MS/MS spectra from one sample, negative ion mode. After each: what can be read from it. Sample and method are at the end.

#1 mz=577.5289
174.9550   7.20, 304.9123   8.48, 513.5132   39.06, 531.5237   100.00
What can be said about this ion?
Reads as inorganic or metal-containing ion. (p = 0.80). It comes off at 10.0 min. CE 35.

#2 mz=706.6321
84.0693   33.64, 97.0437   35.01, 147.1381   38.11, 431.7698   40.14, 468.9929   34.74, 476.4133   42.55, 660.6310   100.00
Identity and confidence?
Main product ions: 660.6310 C43H82NO3-, 476.4133 C30H54NO3-, 147.1381 C8H19O2-. Likely the lipid Cer 43:2;O2 (C43H83NO3, [M+HCOO]-). (p = 0.73). It comes off at 10.0 min. CE 35.

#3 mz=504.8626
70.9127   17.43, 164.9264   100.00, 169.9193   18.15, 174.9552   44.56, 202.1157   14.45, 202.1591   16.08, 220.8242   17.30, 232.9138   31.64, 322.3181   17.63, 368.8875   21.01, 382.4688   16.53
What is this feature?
Reads as inorganic or metal-containing ion. A better scan would help confirm this. (p = 0.78). It comes off at 10.0 min. CE 35.

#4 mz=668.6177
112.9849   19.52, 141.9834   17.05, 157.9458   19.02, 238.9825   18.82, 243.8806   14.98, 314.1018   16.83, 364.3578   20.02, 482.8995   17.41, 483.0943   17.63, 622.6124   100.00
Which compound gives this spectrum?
Precursor loses CH2O2 to 622.6124. Best ion formula, uncertain: C41H82NO5-. It comes off at 10.2 min. CE 35.

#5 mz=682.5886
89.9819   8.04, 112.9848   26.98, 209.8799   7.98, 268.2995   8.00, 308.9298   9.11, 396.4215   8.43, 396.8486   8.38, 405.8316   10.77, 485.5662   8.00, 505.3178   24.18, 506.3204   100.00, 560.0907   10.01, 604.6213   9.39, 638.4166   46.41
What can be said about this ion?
Best ion formula, uncertain: C42H81ClNO3-. This ion alone may not settle the call. Much of the strong signal is not assigned to this ion. It comes off at 10.1 min. CE 35.

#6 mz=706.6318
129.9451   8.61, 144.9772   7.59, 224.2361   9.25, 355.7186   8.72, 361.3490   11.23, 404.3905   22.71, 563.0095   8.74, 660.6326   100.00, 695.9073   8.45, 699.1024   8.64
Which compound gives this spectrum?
Ion C44H84NO5-, likely [M+HCOO]- of C43H83NO3; structure open. A better scan would help confirm this. (p = 0.90). It comes off at 10.1 min. CE 35.

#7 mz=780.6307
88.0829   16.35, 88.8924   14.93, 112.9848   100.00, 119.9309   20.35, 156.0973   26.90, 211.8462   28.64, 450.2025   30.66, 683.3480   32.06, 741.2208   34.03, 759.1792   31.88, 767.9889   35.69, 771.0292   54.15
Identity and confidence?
The ion is C44H87NNaO8-. This ion alone may not settle the call. Much of the strong signal is not assigned to this ion. The spectrum may be mixed. It comes off at 10.1 min. CE 35.

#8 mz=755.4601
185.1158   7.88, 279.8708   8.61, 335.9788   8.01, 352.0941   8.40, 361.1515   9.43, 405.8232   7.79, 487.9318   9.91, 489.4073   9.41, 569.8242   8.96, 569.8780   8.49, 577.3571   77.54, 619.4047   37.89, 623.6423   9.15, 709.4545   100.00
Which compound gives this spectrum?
Precursor loses CH2O2 to 709.4545. Tentative formulas, best first: C37H73O11P2- 0.31. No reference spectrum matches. The spectrum may be mixed. It comes off at 10.1 min. CE 35.

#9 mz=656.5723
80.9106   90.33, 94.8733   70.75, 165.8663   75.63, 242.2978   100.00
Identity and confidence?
Reads as inorganic or metal-containing ion. (p = 0.65). It comes off at 10.0 min. CE 35.

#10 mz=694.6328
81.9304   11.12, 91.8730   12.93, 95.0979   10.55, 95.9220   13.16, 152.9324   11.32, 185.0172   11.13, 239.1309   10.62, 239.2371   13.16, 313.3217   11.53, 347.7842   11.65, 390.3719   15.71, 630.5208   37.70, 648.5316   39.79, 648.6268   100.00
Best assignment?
Precursor loses CH2O2 to 648.6268. Best ion formula, uncertain: C43H84NO5-. A better scan would help confirm this. Much of the strong signal is not assigned to this ion. It comes off at 10.1 min. CE 35.

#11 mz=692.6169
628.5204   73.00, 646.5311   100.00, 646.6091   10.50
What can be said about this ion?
The ion is C43H82NO5-. Much of the strong signal is not assigned to this ion. The spectrum may be mixed. It comes off at 10.1 min. CE 35.

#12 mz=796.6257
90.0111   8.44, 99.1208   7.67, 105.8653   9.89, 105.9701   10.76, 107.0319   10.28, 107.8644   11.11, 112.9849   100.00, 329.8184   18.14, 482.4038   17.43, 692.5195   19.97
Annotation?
Best ion formula, uncertain: C44H87NNaO9-. This ion alone may not settle the call. (p = 0.87). It comes off at 10.0 min. CE 35.

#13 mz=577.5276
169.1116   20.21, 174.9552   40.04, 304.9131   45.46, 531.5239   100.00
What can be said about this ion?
Reads as inorganic or metal-containing ion. (p = 0.65). It comes off at 10.1 min. CE 35.

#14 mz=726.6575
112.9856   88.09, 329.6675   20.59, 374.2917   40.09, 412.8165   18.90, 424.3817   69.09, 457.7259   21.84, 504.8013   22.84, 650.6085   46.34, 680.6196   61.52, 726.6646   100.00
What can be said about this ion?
Best ion formula, uncertain: C44H88NO6-. Likely class: Sphingolipids. This ion alone may not settle the call. (p = 0.84) The spectrum may be mixed. It comes off at 10.0 min. CE 35.

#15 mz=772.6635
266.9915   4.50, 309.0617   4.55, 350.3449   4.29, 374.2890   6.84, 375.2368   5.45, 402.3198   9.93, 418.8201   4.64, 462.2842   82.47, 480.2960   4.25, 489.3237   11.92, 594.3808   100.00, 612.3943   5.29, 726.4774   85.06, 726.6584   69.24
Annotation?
Precursor loses CH2O2 to 726.6584. Best ion formula, uncertain: C45H90NO8-. A better scan would help confirm this. Much of the strong signal is not assigned to this ion. The spectrum may be mixed. It comes off at 10.1 min. CE 35.

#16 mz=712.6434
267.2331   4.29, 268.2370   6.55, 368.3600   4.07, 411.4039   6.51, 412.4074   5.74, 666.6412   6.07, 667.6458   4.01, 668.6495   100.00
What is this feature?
Precursor loses CO2 to 668.6495. Main product ions: 668.6495 C42H86NO4-, 666.6412 C42H84NO4-, 267.2331 C17H31O2-. Tentatively the lipid Cer 42:0;O3 (C42H85NO4, [M+HCOO]-). (p = 0.57). It comes off at 10.1 min. CE 35.

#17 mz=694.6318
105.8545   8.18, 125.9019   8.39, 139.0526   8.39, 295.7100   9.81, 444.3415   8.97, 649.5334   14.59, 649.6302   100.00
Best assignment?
Reads as inorganic or metal-containing ion. (p = 0.65). It comes off at 10.1 min. CE 35.

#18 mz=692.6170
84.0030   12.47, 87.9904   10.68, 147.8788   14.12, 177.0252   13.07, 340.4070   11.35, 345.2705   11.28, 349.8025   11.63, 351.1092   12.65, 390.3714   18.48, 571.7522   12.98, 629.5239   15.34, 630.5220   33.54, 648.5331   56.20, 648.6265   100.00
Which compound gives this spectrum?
Precursor loses CO2 to 648.6265. The ion is C43H82NO5-. A better scan would help confirm this. Much of the strong signal is not assigned to this ion. It comes off at 10.0 min. CE 35.

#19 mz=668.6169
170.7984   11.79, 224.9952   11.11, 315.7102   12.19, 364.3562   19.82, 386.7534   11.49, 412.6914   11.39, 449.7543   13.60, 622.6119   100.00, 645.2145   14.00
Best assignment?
Precursor loses CH2O2 to 622.6119. Best ion formula, uncertain: C41H82NO5-. (p = 0.76). It comes off at 10.1 min. CE 35.

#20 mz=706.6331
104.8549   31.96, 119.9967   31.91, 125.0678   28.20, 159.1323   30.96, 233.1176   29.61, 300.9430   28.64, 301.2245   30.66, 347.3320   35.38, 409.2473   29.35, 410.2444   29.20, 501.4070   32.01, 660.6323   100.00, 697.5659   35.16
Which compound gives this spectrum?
Main product ions: 660.6323 C43H82NO3-, 347.3320 C24H43O-, 233.1176 C14H17O3-. Tentatively the lipid Cer 43:2;O2 (C43H83NO3, [M+HCOO]-). Much of the strong signal is not assigned to this ion. It comes off at 10.1 min. CE 35.

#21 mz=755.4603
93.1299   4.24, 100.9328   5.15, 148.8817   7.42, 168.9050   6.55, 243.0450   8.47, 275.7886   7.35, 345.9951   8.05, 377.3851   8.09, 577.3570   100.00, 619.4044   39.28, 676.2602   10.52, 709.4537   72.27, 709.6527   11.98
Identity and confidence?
Precursor loses CH2O2 to 709.4537. Tentative formulas, best first: C40H67O13- 0.43. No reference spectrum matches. The spectrum may be mixed. It comes off at 10.0 min. CE 35.

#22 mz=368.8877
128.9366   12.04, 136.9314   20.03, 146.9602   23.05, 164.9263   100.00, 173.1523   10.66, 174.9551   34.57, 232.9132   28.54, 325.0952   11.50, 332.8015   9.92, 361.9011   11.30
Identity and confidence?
Reads as inorganic or metal-containing ion. (p = 0.80) The spectrum may be mixed. It comes off at 10.0 min. CE 35.

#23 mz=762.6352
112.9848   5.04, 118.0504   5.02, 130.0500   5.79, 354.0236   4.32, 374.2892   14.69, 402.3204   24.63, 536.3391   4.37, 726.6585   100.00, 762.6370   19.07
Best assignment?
Precursor loses HCl to 726.6585. Tentatively the lipid Cer 44:0;O5 (C44H89NO6, [M+Cl]-). (p = 0.62). It comes off at 10.0 min. CE 35.

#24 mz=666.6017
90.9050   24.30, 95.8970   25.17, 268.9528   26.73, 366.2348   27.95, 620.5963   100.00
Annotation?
Precursor loses CH2O2 to 620.5963. The ion is C41H80NO5-. It comes off at 10.0 min. CE 35.

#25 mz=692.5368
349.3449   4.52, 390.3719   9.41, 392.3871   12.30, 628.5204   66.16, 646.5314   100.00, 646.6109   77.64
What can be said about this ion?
Reads as inorganic or metal-containing ion. A better scan would help confirm this. (p = 0.78) The spectrum may be mixed. It comes off at 10.0 min. CE 35.

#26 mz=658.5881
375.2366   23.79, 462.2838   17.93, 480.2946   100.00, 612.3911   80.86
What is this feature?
Best ion formula, uncertain: C40H81ClNO3-. This ion alone may not settle the call. Much of the strong signal is not assigned to this ion. The spectrum may be mixed. It comes off at 10.1 min. CE 35.

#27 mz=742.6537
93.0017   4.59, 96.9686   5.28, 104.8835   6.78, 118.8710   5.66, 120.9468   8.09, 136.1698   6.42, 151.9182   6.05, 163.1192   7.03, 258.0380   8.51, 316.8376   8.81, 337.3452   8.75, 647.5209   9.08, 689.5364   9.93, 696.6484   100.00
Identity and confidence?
Precursor loses CH2O2 to 696.6484. Best ion formula, uncertain: C44H88NO7-. Likely class: Sphingolipids. (p = 0.79). It comes off at 10.1 min. CE 35.

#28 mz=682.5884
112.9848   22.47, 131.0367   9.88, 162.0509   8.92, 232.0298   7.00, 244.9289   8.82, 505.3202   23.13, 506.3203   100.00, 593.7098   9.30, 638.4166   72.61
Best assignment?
Best ion formula, uncertain: C42H81ClNO3-. This ion alone may not settle the call. Much of the strong signal is not assigned to this ion. It comes off at 10.0 min. CE 35.

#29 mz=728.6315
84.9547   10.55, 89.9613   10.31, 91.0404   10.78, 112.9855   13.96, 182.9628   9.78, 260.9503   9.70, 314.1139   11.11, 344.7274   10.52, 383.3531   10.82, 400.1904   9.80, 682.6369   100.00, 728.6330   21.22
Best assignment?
Formula: undetermined. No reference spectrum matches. It comes off at 10.1 min. CE 35.

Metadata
Sample origin: Homo sapiens
Mass spectrometer: Obitrap ID-X Tribrid
Decomposition stage: Skeletonised
Method: HILIC, negative ESI, metabolomics
Clinical group: deceased body donor
Material: tibial bone
Time: 219 days post-mortem
Project: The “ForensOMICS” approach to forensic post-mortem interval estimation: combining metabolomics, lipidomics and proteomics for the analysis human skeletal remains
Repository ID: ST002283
